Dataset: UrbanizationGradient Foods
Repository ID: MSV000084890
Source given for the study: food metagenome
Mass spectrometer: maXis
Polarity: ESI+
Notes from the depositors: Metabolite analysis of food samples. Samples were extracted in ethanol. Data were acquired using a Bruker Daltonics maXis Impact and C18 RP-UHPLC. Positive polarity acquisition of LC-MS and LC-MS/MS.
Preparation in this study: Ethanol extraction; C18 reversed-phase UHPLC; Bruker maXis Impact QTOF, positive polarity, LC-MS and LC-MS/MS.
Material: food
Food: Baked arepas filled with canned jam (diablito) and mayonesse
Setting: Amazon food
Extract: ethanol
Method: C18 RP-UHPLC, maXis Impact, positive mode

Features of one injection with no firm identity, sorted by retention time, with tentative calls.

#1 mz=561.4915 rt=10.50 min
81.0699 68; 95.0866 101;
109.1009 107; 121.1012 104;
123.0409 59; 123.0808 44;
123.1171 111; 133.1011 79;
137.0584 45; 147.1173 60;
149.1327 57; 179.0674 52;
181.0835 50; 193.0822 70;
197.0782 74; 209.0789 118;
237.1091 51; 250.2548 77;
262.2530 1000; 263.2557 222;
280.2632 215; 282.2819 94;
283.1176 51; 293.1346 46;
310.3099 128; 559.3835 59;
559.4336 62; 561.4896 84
Low-mass fragments fit 149.1327 C11H17+, 147.1173 C11H15+, 133.1011 C10H13+, 123.1171 C9H15+, 121.1012 C9H13+, 109.1009 C8H13+, 81.0699 C6H9+. No confident formula. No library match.

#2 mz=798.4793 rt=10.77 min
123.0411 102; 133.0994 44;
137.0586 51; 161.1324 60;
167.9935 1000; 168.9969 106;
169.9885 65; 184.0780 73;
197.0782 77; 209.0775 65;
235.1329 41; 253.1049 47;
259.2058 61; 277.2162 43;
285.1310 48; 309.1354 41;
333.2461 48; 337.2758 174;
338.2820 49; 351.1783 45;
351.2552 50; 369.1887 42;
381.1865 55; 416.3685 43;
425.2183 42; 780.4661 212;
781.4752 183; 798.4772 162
Losses from the precursor: H2O to 780.4661. Low-mass fragments fit 161.1324 C12H17+. No confident formula. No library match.

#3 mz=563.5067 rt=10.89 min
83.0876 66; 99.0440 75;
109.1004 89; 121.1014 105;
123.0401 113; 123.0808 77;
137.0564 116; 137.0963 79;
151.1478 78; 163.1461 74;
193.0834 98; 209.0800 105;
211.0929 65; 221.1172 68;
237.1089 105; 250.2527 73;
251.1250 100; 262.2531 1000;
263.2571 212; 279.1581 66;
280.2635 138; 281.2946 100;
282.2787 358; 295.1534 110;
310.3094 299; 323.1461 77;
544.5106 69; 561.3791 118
Low-mass fragments fit 151.1478 C11H19+, 137.0963 C9H13O+, 123.0808 C8H11O+, 121.1014 C9H13+, 109.1004 C8H13+, 99.0440 C5H7O2+. No confident formula. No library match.

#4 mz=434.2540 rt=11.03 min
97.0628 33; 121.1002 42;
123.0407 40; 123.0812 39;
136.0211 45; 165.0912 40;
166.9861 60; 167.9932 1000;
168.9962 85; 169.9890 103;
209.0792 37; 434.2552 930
Tentative composition C25H40NOS2+.
Annotated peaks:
  434.2552 C25H40NOS2+ precursor
  167.9932 C7H6NS2+
  136.0211 C7H6NS+
  121.1002 C9H13+
Structure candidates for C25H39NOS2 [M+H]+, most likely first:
  CCCCCCCCCCCCCCCCCC(=O)Sc1nc2ccccc2s1 (in silico) 0.11
  something else 0.89

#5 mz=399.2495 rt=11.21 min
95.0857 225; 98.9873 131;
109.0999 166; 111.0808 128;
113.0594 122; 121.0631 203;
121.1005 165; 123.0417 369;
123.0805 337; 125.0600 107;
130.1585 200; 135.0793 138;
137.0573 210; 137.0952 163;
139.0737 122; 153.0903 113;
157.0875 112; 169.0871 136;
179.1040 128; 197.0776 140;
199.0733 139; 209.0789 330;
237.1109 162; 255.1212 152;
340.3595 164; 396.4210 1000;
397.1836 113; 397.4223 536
Low-mass fragments fit 130.1585 C8H20N+, 125.0600 C7H9O2+, 123.0805 C8H11O+, 121.1005 C9H13+, 111.0808 C7H11O+, 95.0857 C7H11+. No confident formula. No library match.

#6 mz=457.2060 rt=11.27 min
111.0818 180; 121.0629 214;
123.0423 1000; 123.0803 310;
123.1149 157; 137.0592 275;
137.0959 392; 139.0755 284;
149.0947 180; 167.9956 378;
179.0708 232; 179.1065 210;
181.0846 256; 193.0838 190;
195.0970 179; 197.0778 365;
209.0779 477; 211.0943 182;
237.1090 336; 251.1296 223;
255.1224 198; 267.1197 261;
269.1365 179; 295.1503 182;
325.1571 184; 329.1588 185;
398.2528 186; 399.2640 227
Low-mass fragments fit 123.0803 C8H11O+. No confident formula. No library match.

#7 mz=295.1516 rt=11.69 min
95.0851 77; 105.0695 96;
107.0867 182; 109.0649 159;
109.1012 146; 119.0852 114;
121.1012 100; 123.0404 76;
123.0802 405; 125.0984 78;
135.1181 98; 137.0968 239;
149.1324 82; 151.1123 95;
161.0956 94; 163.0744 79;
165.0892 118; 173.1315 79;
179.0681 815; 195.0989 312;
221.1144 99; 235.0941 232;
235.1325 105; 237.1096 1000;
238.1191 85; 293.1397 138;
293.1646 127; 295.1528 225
Tentative composition C11H23N2O7+. This spectrum alone may not be enough to confirm it.

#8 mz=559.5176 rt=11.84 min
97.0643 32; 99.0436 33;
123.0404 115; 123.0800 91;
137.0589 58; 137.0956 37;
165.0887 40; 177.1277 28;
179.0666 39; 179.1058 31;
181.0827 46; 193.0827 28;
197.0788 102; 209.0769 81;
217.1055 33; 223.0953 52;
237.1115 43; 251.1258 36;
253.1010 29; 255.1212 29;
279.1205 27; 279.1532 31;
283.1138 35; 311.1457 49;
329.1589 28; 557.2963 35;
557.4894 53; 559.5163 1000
Composition C34H68N2NaO2+; not identified further. This ion alone may not settle the call.

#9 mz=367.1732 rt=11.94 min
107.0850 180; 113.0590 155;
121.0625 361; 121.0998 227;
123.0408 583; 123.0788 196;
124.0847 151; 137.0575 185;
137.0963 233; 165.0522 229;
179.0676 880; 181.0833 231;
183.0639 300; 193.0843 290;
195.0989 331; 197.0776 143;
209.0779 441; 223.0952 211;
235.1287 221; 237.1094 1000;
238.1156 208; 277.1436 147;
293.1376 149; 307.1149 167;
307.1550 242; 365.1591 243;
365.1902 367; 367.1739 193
Tentative composition C17H28NaO7+. A better scan would help confirm this.
Annotated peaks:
  367.1739 C17H28NaO7+ precursor
  307.1550 C17H23O5+
  307.1149 C14H20NaO6+
  293.1376 C16H21O5+
  277.1436 C16H21O4+
  197.0776 C8H14NaO4+
  195.0989 C9H16NaO3+
  193.0843 C9H14NaO3+
  181.0833 C8H14NaO3+
  179.0676 C8H12NaO3+
  165.0522 C7H10NaO3+
  137.0963 C9H13O+
  137.0575 C6H10NaO2+
  123.0788 C6H12NaO+
  121.0625 C6H10NaO+
  113.0590 C6H9O2+
  107.0850 C8H11+

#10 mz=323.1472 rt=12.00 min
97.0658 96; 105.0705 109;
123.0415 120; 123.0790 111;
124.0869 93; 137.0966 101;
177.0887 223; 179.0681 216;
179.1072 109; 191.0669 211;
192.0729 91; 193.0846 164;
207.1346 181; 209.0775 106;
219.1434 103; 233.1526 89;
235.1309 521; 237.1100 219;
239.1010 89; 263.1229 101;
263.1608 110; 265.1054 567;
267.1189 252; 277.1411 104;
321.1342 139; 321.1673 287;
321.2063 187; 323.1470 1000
Likely formula C15H24O6 ([M+Na]+, ion C15H24NaO6+). A better scan would help confirm this.
Annotated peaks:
  323.1470 C15H24NaO6+ precursor
  277.1411 C14H22NaO4+
  267.1189 C12H20NaO5+
  265.1054 C12H18NaO5+
  235.1309 C12H20NaO3+
  207.1346 C11H20NaO2+
  191.0669 C9H12NaO3+
  179.1072 C11H15O2+
  179.0681 C8H12NaO3+
  177.0887 C9H14NaO2+
  137.0966 C9H13O+
  105.0705 C8H9+

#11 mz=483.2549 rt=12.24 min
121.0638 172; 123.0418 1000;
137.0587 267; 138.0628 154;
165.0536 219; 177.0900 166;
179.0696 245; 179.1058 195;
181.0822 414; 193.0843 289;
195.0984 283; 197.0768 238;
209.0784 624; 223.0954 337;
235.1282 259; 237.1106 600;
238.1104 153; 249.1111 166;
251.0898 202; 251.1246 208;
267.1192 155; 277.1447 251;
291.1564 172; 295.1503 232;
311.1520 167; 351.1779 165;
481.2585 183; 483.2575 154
No confident formula. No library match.

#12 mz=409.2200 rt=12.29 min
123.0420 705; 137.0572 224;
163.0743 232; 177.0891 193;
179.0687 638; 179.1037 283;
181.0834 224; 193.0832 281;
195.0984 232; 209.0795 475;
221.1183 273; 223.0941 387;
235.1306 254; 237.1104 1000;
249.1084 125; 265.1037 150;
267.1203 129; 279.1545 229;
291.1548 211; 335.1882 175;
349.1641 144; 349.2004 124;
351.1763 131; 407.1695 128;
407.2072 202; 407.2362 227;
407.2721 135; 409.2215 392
Tentative composition C20H34NaO7+. This spectrum alone may not be enough to confirm it.
Annotated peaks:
  409.2215 C20H34NaO7+ precursor
  351.1763 C17H28NaO6+
  349.2004 C20H29O5+
  267.1203 C12H20NaO5+
  265.1037 C12H18NaO5+
  249.1084 C12H18NaO4+
  235.1306 C12H20NaO3+
  223.0941 C10H16NaO4+
  195.0984 C9H16NaO3+
  193.0832 C9H14NaO3+
  181.0834 C8H14NaO3+
  179.1037 C9H16NaO2+
  179.0687 C8H12NaO3+
  177.0891 C9H14NaO2+
  137.0572 C6H10NaO2+

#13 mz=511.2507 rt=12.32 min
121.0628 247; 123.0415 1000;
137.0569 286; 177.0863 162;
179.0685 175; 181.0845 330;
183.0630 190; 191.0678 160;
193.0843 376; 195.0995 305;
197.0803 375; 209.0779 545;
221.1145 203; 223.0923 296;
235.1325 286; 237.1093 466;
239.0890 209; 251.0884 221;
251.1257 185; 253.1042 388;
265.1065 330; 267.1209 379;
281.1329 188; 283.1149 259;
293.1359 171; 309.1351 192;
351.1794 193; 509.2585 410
Tentative composition C22H35N6O8+. This spectrum alone may not be enough to confirm it.
Annotated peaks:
  309.1351 C19H19NO3+•
  293.1359 C12H17N6O3+
  267.1209 C10H15N6O3+
  265.1065 C14H17O5+
  251.1257 C10H15N6O2+
  239.0890 C8H11N6O3+
  235.1325 C14H19O3+
  223.0923 C7H15N2O6+
  221.1145 C9H13N6O+
  197.0803 C10H13O4+
  195.0995 C7H11N6O+
  193.0843 C9H11N3O2+•
  191.0678 C7H7N6O+
  181.0845 C8H11N3O2+•
  177.0863 C6H13N2O4+
  121.0628 C6H7N3+•
Structure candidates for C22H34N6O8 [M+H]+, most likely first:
  CC(NC(=O)C1CCCN1C(=O)CNC(=O)C1CC(O)CN1C(=O)C1CCCN1C(=O)CN)C(=O)O 0.52
  something else 0.48

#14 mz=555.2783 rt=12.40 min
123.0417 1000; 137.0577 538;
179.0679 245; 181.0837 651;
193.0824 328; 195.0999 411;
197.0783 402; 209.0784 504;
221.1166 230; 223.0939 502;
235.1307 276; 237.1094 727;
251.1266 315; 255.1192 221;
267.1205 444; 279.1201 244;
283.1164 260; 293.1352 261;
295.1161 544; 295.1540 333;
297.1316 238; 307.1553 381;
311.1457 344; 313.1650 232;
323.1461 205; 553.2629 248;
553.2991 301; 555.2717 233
Candidate ion formulas, none certain: C26H44NaO11+, score 0.09. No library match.

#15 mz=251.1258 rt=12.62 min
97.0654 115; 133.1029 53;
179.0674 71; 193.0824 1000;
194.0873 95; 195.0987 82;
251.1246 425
Low-mass fragments fit 97.0654 C6H9O+. No confident formula. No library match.
